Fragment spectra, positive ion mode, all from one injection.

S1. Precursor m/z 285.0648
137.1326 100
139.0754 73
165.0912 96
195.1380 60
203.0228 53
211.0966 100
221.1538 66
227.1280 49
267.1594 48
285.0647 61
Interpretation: Fragments with one fitting formula: 165.0912 C10H13O2+. No confident formula. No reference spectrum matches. tR 6.2 min.

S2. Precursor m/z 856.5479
81.0701 6 C6H9+
87.0442 28 C4H7O2+
89.0598 100 C4H9O2+
99.0440 4 C5H7O2+
99.0807 10 C6H11O+
113.0963 6 C7H13O+
131.0702 6 C6H11O3+
133.0860 71 C6H13O3+
143.1070 4
177.1123 15 C8H17O4+
Interpretation: Best ion formula, uncertain: C38H82NO19+. tR 6.2 min.
Structure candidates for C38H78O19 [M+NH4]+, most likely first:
  CCC(CO)(COCCOCCOCCOCCOCCOCCOCCOCCO)COCCOCCOCCOCCOCCOCCOCCOCCO (in silico) (0.08)
  OCCOCCOCCOCCOCCOCCOCCOCCOCCCCOCCOCCOCCOCCOCCOCCOCCOCCOCCO (0.04)
  none of these (0.88)

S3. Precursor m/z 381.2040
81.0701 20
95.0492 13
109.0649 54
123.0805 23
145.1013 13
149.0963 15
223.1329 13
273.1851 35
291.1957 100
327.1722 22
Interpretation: Losses from the precursor: 3 H2O to 327.1722. Fragments with one fitting formula: 149.0963 C10H13O+, 145.1013 C11H13+, 123.0805 C8H11O+, 109.0649 C7H9O+, 95.0492 C6H7O+, 81.0701 C6H9+. Formula candidates: C22H30NaO4+, score 0.11. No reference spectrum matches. tR 6.5 min.

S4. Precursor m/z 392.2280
87.0443 12 C4H7O2+
101.0598 15 C5H9O2+
111.0442 32 C6H7O2+
129.0547 43 C6H9O3+
147.0653 30 C6H11O4+
149.0237 10 C8H5O3+
173.0811 20 C8H13O4+
174.0844 17
201.1123 100 C10H17O4+
329.1606 14 C16H25O7+ loss of C2H9NO
Interpretation: [M+NH4]+ of C18H30O8; a weak lead is 6-[6-(5-carboxypentanoyloxy)hexoxy]-6-oxohexanoic acid, O=C(O)CCCCC(=O)OCCCCCCOC(=O)CCCCC(=O)O or something close to it. Class: Carboxylic acids and derivatives. tR 6.6 min.
Structure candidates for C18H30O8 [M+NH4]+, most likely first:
  6-[6-(5-carboxypentanoyloxy)hexoxy]-6-oxohexanoic acid, O=C(O)CCCCC(=O)OCCCCCCOC(=O)CCCCC(=O)O (0.11)
  CCOC(=O)CCCCC(=O)OCCCCOC(=O)CCCCC(=O)O (in silico) (0.05)
  none of these (0.84)

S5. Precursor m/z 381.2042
81.0701 24 C6H9+
93.0699 19 C7H9+
109.0649 34 C7H9O+
121.1012 18 C9H13+
123.0805 35 C8H11O+
145.1013 20 C11H13+
149.0963 21 C10H13O+
273.1850 34 C18H25O2+
291.1957 100 C18H27O3+ loss of CH7KO2
327.1714 19
Interpretation: Best ion formula, uncertain: C19H34KO5+. This ion alone may not settle the call. tR 6.6 min.

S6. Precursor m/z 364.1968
83.0491 7 C5H7O+
101.0595 36 C5H9O2+
111.0438 76 C6H7O2+
129.0543 72 C6H9O3+
147.0649 41 C6H11O4+
183.1013 16 C10H15O3+
201.1117 100 C10H17O4+
329.1589 4 C16H25O7+ loss of H2O + NH3
Interpretation: [M+NH4]+ of C16H26O8; a weak lead is 6-[4-(5-carboxypentanoyloxy)butoxy]-6-oxohexanoic acid, O=C(O)CCCCC(=O)OCCCCOC(=O)CCCCC(=O)O or something close to it. Class: Carboxylic acids and derivatives. tR 6.6 min.
Structure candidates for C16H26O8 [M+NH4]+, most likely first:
  6-[4-(5-carboxypentanoyloxy)butoxy]-6-oxohexanoic acid, O=C(O)CCCCC(=O)OCCCCOC(=O)CCCCC(=O)O (0.41)
  6-[3-(5-carboxypentanoyloxy)butoxy]-6-oxohexanoic acid, CC(CCOC(=O)CCCCC(=O)O)OC(=O)CCCCC(=O)O (0.15)
  none of these (0.44)

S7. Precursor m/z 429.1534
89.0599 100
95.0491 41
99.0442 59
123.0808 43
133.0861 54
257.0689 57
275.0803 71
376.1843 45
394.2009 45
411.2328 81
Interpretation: Fragments with one fitting formula: 133.0861 C6H13O3+, 123.0808 C8H11O+, 99.0442 C5H7O2+, 95.0491 C6H7O+, 89.0599 C4H9O2+. Possible markers: 133.0861 (polyethylene glycol unit), 89.0599 (polyethylene glycol unit). No confident formula. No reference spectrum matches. tR 6.6 min.

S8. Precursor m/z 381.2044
81.0701 15 C6H9+
95.0858 12 C7H11+
107.0856 11 C8H11+
109.0650 53 C7H9O+
121.1014 11 C9H13+
123.0806 20 C8H11O+
149.0963 19 C10H13O+
273.1852 24 C18H25O2+
291.1959 100 C18H27O3+ loss of CH7KO2
327.1711 11
Interpretation: Best ion formula, uncertain: C19H34KO5+. This ion alone may not settle the call. tR 6.4 min.

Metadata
Source given for the study: environmental samples
Instrument: Q Exactive
Study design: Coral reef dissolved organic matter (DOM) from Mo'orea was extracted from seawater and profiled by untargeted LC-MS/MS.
Setting: coral reef, Mo'orea
Material: seawater DOM (PPL extract)
Method: Q Exactive LC-MS/MS, PPL extract
Data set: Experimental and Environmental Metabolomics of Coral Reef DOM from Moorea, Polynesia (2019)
